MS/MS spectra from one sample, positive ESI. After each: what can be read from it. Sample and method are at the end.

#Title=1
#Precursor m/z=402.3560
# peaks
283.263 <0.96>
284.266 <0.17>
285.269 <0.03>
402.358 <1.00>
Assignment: Likely 2-hexadecanoyloxyethyl-bis(2-hydroxyethyl)-methylazanium, CCCCCCCCCCCCCCCC(=O)OCC[N+](C)(CCO)CCO or a close isomer (C23H48NO4, [M]+). (p = 0.70). It comes off at 6.0 min.
Peak formulas, by exact mass: 402.358 = precursor | 283.263 = C18H35O2+
Structure candidates, most likely first: 0.70 2-hexadecanoyloxyethyl-bis(2-hydroxyethyl)-methylazanium, CCCCCCCCCCCCCCCC(=O)OCC[N+](C)(CCO)CCO as [M]+ | 0.03 2-[2-[2-(methylamino)ethoxy]ethoxy]ethyl hexadecanoate, CCCCCCCCCCCCCCCC(=O)OCCOCCOCCNC as [M+H]+ | 0.27 other

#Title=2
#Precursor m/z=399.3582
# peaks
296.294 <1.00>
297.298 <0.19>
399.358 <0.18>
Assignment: Likely pendecamaine, CCCCCCCCCCCCCCCC(=O)NCCC[N+](C)(C)CC(=O)[O-] or a close isomer (C23H46N2O3, [M+H]+). Class: Carboxylic acids and derivatives. (p = 0.80). It comes off at 5.8 min.
Peak formulas, by exact mass: 399.358 = precursor | 296.294 = C19H38NO+
Structure candidates for C23H46N2O3 [M+H]+, most likely first: 0.80 pendecamaine, CCCCCCCCCCCCCCCC(=O)NCCC[N+](C)(C)CC(=O)[O-] | 0.20 other

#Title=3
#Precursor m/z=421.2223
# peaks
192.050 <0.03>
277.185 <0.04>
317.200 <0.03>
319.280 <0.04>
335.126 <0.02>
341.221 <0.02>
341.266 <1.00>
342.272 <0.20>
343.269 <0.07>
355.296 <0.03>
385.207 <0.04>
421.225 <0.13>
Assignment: Likely 2-[2-(2-dodecoxyethoxy)ethoxy]ethyl hydrogen sulfate, CCCCCCCCCCCCOCCOCCOCCOS(=O)(=O)O or a close isomer (C18H38O7S, [M+Na]+). (p = 0.72). It comes off at 6.0 min.
Peak formulas, by exact mass: 421.225 = precursor | 341.266 = C18H38NaO4+ (loss of SO3)
Structure candidates for C18H38O7S [M+Na]+, most likely first: 0.72 2-[2-(2-dodecoxyethoxy)ethoxy]ethyl hydrogen sulfate, CCCCCCCCCCCCOCCOCCOCCOS(=O)(=O)O | 0.28 other

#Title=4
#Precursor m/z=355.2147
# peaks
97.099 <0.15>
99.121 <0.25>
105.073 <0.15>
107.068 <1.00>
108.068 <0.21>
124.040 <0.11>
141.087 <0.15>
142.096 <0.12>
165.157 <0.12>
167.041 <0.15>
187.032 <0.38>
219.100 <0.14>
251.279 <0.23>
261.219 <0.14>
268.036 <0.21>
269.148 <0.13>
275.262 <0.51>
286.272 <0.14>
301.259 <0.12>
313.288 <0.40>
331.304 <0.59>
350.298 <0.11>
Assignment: Tentative composition C16H35O6S+. A better scan would help confirm this. Much of the strong signal is not assigned to this ion. It comes off at 5.9 min.

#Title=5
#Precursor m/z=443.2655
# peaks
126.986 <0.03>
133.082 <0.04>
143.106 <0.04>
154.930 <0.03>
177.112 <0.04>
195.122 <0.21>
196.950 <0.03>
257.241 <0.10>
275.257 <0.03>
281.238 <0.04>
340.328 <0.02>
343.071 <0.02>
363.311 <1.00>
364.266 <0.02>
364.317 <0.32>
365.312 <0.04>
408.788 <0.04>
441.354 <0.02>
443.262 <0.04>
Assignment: [M+H]+ of C20H42O8S; a weak lead is CCCCCCCCCCCCOCCOCCOCCOCCOS(=O)(=O)O or something close to it. A better scan would help confirm this. (p = 0.54). It comes off at 6.0 min.
Peak formulas, by exact mass: 443.262 = precursor | 363.311 = C20H43O5+ (loss of SO3) | 143.106 = C8H15O2+
Structure candidates for C20H42O8S [M+H]+, most likely first: 0.54 CCCCCCCCCCCCOCCOCCOCCOCCOS(=O)(=O)O | 0.46 other

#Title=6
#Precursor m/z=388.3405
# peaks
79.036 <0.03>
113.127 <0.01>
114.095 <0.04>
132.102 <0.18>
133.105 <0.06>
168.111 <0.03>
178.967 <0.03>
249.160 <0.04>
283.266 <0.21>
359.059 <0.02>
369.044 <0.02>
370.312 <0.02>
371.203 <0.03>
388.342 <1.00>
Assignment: Tentative composition C22H46NO4+. A better scan would help confirm this. It comes off at 6.0 min.

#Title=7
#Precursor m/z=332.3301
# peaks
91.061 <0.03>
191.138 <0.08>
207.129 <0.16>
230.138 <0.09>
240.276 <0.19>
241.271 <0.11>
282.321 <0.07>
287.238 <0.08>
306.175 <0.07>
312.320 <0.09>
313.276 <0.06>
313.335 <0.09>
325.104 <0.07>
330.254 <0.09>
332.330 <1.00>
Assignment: Ion formula C23H42N+; adduct and structure open. A better scan would help confirm this. It comes off at 6.2 min.

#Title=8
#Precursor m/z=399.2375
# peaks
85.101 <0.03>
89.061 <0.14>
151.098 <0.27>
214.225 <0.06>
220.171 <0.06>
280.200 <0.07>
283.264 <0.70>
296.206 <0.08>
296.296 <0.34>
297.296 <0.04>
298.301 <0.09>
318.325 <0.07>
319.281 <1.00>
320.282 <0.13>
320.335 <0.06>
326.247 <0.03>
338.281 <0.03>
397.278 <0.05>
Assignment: Tentative composition C18H39O7S+. A better scan would help confirm this. It comes off at 6.0 min.

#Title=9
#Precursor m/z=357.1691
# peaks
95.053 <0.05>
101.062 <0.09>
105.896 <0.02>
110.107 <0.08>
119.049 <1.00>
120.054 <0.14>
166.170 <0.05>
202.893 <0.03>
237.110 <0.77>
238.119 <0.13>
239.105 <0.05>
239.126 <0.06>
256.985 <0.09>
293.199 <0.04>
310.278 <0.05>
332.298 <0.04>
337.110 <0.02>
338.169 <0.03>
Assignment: Likely formula C21H24O5 ([M+H]+, ion C21H25O5+). (p = 0.79). It comes off at 5.5 min.
Peak formulas, by exact mass: 239.126 = C13H19O4+ | 239.105 = C16H15O2+ | 238.119 = C13H18O4+• | 237.110 = C13H17O4+ | 119.049 = C8H7O+

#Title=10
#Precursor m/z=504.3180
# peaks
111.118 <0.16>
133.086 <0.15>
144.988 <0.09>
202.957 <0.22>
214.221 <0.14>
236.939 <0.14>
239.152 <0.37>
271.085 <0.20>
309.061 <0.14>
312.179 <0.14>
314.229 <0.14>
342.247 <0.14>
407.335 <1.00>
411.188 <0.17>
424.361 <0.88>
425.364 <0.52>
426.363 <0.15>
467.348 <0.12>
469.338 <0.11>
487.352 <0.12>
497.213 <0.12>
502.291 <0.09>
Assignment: Tentative composition C22H50NO9S+. A better scan would help confirm this. It comes off at 6.1 min.

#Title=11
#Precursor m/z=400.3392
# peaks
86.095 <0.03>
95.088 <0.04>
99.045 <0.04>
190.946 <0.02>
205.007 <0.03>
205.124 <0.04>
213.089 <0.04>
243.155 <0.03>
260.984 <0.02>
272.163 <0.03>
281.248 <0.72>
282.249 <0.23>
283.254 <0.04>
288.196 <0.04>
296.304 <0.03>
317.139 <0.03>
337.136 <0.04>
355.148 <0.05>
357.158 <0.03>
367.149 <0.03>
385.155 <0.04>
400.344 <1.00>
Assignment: Tentative composition C23H46NO4+. A better scan would help confirm this. (p = 0.86). It comes off at 5.7 min.
Peak formulas, by exact mass: 400.344 = precursor | 281.248 = C18H33O2+

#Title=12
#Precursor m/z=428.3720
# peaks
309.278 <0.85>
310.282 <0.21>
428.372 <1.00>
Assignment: Ion formula C25H50NO4+; adduct and structure open. A better scan would help confirm this. (p = 0.97). It comes off at 6.1 min.
Peak formulas, by exact mass: 428.372 = precursor | 309.278 = C20H37O2+
Structure candidates for C25H50NO4 [M]+, most likely first: 0.10 CCCCCCCCC=CCCCCCCCC(=O)OCC[N+](C)(CCO)CCO | 0.05 CCCCCCCCCCCCCCCC(CC(=O)OCC[N+](C)(C)C)OC(C)=O (in silico) | 0.85 other

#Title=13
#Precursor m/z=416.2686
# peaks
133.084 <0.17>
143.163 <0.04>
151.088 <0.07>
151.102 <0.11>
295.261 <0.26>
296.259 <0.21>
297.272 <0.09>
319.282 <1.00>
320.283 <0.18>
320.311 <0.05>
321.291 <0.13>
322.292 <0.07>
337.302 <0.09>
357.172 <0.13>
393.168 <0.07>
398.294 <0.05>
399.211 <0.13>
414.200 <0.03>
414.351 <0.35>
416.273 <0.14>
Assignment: Tentative composition C18H42NO7S+. A better scan would help confirm this. It comes off at 6.0 min.

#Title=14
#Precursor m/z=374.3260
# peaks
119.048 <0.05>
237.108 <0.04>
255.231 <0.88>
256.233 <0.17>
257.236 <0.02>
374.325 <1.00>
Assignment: [M]+ of C21H44NO4; a weak lead is bis(2-hydroxyethyl)-methyl-(2-tetradecanoyloxyethyl)azanium, CCCCCCCCCCCCCC(=O)OCC[N+](C)(CCO)CCO or something close to it. (p = 0.57). It comes off at 5.5 min.
Peak formulas, by exact mass: 374.325 = precursor | 255.231 = C16H31O2+ | 119.048 = C8H7O+
Structure candidates for C21H44NO4 [M]+, most likely first: 0.57 bis(2-hydroxyethyl)-methyl-(2-tetradecanoyloxyethyl)azanium, CCCCCCCCCCCCCC(=O)OCC[N+](C)(CCO)CCO | 0.43 other

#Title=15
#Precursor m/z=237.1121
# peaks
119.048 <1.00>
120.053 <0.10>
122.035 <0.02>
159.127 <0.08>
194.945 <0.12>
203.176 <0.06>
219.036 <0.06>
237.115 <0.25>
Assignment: Tentative composition C13H17O4+. (p = 0.53). It comes off at 5.5 min.
Peak formulas, by exact mass: 119.048 = C8H7O+

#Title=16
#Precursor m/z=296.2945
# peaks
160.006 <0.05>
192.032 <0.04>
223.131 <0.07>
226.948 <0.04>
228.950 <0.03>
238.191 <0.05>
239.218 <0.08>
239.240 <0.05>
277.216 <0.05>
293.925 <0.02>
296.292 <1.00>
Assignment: Tentative composition C19H38NO+. A better scan would help confirm this. It comes off at 5.8 min.

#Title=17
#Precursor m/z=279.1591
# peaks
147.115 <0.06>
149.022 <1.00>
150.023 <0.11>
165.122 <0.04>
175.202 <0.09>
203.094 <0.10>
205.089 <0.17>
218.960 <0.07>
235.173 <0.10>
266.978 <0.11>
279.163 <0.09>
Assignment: Tentative composition C16H23O4+. A better scan would help confirm this. Much of the strong signal is not assigned to this ion. It comes off at 6.3 min.

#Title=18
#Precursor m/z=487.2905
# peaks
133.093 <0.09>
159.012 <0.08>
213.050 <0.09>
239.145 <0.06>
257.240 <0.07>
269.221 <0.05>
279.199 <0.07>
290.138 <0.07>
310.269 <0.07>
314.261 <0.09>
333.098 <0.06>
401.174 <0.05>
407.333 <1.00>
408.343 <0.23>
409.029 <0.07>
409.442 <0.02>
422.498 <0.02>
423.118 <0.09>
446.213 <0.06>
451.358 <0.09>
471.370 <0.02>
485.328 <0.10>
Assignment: [M+H]+ of C22H46O9S; a weak lead is C12-alkyl-5-ethoxy-sulfate, CCCCCCCCCCCCOCCOCCOCCOCCOCCOS(=O)(=O)O or something close to it. Class: Organic sulfuric acids and derivatives. A better scan would help confirm this. (p = 0.63). It comes off at 6.1 min.
Peak formulas, by exact mass: 407.333 = C22H47O6+ (loss of SO3) | 279.199 = C14H31O3S+ | 239.145 = C14H23OS+ | 159.012 = C6H7O3S+
Structure candidates for C22H46O9S [M+H]+, most likely first: 0.63 C12-alkyl-5-ethoxy-sulfate, CCCCCCCCCCCCOCCOCCOCCOCCOCCOS(=O)(=O)O | 0.37 other

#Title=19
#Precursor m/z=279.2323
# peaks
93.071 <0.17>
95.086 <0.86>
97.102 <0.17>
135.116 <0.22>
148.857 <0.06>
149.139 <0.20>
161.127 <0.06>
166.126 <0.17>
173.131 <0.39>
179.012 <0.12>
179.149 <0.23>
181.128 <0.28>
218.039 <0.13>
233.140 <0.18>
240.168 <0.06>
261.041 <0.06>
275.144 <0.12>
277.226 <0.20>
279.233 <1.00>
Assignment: Tentative composition C18H31O2+. It comes off at 5.9 min.

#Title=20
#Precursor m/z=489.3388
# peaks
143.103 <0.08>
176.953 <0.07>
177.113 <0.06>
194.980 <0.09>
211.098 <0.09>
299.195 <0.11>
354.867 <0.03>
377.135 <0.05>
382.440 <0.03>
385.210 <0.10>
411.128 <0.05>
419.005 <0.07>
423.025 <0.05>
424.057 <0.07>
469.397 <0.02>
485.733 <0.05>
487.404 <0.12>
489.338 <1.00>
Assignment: Ion formula C24H50NaO8+; adduct and structure open. Another ion of the same compound would help confirm this. It comes off at 5.9 min.

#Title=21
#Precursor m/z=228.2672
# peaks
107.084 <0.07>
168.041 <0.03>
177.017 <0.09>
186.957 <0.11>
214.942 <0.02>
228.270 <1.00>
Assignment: Ion formula C15H34N+; adduct and structure open. A better scan would help confirm this. It comes off at 5.4 min.

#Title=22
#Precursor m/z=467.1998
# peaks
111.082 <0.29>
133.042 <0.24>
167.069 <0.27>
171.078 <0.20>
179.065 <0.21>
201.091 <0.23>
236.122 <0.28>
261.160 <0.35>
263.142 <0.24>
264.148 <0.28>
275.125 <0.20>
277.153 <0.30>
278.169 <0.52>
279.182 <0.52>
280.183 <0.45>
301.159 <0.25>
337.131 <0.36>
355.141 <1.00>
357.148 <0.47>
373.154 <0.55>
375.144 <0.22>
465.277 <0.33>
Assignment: Ion formula C25H33ClFO5+; adduct and structure open. Class: Steroids and steroid derivatives. (p = 1.00). It comes off at 5.6 min.
Peak formulas, by exact mass: 373.154 = C22H26ClO3+ (loss of C3H7FO2) | 357.148 = C18H26ClO5+ | 278.169 = C17H23FO2+• | 261.160 = C14H26ClO2+ | 236.122 = C14H17FO2+• | 133.042 = C6H10ClO+

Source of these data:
Organism: Homo sapiens
MS platform: maXis
Preparation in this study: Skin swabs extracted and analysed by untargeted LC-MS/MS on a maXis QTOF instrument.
Material: skin swab
Clinical group: healthy
Dataset: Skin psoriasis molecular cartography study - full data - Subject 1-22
Tags: Skin, Psoriasis
Accession: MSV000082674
